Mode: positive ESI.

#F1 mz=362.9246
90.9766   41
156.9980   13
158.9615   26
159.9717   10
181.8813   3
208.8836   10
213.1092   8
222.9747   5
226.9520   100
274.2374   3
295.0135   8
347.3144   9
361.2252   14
Likely inorganic or metal-containing ion. RT = 593 s

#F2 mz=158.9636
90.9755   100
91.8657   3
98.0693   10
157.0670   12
Reads as salt cluster ion (C2H2O4Na3+). A better scan would help confirm this. RT = 594 s

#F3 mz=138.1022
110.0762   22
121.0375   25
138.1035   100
The ion is C7H12N3+. A better scan would help confirm this. RT = 593 s

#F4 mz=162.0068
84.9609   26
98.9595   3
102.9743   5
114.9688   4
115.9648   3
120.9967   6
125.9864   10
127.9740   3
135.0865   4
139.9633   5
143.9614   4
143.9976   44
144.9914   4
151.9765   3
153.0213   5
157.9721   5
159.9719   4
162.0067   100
Likely inorganic or metal-containing ion. RT = 600 s

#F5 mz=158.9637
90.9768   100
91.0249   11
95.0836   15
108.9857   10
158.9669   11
Reads as salt cluster ion (C2H2O4Na3+). RT = 596 s

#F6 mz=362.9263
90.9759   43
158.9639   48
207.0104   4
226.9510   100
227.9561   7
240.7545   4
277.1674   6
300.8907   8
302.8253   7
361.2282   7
Likely inorganic or metal-containing ion. RT = 596 s

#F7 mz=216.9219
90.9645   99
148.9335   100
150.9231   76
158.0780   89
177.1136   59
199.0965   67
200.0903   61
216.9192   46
Reads as salt cluster ion (C2H2O4ClNa4+). A better scan would help confirm this. RT = 595 s

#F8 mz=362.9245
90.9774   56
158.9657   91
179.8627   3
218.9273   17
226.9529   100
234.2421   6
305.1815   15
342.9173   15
Likely inorganic or metal-containing ion. RT = 595 s

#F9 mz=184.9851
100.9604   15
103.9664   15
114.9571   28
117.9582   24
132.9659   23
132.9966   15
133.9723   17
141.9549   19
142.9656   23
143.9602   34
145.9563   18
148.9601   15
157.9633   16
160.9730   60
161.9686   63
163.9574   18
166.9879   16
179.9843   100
Likely inorganic or metal-containing ion. A better scan would help confirm this. RT = 600 s

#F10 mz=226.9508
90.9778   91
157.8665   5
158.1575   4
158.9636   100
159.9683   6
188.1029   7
Likely inorganic or metal-containing ion. RT = 593 s

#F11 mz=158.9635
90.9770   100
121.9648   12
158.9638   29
Reads as salt cluster ion (C2H2O4Na3+). A better scan would help confirm this. RT = 593 s

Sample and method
Source: Homo sapiens
MS platform: maXis
Material: facial skin swab
Extract: ethanol-water 1:1
Method: C18 reverse phase, ESI positive, maXis
Clinical group: healthy
Data set: Shiseido skin samples
Tags: skin, beauty products
